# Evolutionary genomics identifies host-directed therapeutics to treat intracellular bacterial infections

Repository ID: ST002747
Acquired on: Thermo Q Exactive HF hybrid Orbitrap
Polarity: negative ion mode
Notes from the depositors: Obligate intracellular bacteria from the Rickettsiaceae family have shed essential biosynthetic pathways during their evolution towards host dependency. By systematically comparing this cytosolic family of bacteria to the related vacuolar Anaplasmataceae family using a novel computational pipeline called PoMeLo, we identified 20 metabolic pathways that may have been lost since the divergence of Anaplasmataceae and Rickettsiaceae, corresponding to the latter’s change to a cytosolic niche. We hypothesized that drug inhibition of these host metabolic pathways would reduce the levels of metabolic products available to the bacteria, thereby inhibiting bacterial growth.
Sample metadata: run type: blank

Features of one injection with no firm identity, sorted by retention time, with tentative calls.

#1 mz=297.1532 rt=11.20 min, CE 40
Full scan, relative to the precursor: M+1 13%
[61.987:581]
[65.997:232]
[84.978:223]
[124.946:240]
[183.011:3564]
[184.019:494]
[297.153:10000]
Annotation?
The ion is C16H25O3S-. This scan alone may not settle the call.

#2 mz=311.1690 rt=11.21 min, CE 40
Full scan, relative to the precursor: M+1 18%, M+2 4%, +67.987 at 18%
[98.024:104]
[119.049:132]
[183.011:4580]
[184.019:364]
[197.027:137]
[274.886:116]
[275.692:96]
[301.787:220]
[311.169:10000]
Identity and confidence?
Tentative composition C17H27O3S-. The call may need more than this one scan.
Assigned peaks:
183.011 = C8H7O3S-
311.169 = C17H27O3S- (precursor)
Candidates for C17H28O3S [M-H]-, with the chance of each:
4-undecan-2-ylbenzenesulfonic acid, CCCCCCCCCC(C)c1ccc(S(=O)(=O)O)cc1: 13%
4-undecan-3-ylbenzenesulfonic acid, CCCCCCCCC(CC)c1ccc(S(=O)(=O)O)cc1: 3%
C11-LAS, CCCCCCC(CCCC)c1ccc(S(=O)(=O)O)cc1: 3%
none of these: 81%

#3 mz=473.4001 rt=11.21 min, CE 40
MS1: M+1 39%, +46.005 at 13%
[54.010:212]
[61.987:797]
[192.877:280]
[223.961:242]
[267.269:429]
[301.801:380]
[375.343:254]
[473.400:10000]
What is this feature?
Tentative composition C31H53O3-. This scan alone may not settle the call.

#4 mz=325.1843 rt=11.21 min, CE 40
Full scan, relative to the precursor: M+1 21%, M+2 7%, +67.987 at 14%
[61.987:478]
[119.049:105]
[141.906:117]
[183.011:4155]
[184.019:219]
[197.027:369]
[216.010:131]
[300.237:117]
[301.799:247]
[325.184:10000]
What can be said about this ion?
The ion is C18H29O3S-. This scan alone may not settle the call.

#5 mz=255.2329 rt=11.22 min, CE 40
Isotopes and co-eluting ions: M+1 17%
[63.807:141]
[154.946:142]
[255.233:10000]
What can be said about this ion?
Tentative composition C16H31O2-. This scan alone may not settle the call.

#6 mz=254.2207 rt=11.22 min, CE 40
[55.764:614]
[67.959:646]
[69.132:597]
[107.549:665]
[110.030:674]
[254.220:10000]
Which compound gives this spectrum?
Tentative composition C16H29O2-. The selected precursor is its M+1 isotope peak.

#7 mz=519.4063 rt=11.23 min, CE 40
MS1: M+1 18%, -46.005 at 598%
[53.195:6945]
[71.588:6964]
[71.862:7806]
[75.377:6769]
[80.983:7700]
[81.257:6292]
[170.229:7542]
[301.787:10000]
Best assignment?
Tentative composition C32H55O5-. Another ion of the same compound would help confirm this. Much of the strong signal is not assigned to this ion.

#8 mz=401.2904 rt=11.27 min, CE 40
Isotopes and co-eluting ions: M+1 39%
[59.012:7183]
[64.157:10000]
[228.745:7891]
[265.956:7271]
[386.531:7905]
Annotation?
Tentative composition C22H41O6-. Much of the strong signal is not assigned to this ion.

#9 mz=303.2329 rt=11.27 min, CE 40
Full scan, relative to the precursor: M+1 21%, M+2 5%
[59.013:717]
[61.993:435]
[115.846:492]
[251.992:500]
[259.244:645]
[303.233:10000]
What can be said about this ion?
Likely formula C20H32O2 ([M-H]-, ion C20H31O2-).

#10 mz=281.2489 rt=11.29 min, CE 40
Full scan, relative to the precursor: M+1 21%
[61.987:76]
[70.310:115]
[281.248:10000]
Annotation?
Tentative composition C18H33O2-. This scan alone may not settle the call.

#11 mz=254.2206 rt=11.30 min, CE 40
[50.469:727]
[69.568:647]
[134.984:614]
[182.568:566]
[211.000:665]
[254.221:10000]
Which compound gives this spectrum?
Tentative composition C16H29O2-. The selected precursor is its M+1 isotope peak.

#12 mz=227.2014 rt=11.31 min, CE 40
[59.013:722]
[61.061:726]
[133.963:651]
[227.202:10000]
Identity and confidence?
Tentative composition C14H27O2-.

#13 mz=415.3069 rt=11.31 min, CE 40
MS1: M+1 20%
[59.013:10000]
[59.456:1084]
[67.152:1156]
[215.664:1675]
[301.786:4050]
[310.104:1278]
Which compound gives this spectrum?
Tentative composition C23H43O6-.

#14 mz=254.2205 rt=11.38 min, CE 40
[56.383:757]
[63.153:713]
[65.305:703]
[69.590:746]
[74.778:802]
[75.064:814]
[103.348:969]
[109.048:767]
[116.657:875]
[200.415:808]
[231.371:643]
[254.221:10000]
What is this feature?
Tentative composition C16H29O2-. The selected precursor is its M+1 isotope peak.

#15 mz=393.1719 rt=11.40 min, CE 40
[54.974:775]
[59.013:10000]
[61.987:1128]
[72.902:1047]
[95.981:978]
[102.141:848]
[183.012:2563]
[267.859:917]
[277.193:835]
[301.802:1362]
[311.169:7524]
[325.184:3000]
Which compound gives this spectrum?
Tentative composition C19H30NaO5S-. Another ion of the same compound would help confirm this. The spectrum may be mixed.

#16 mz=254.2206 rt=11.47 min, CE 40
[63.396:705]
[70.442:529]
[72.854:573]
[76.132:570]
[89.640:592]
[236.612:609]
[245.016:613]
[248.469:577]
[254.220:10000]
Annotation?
Tentative composition C16H29O2-. The selected precursor is its M+1 isotope peak.
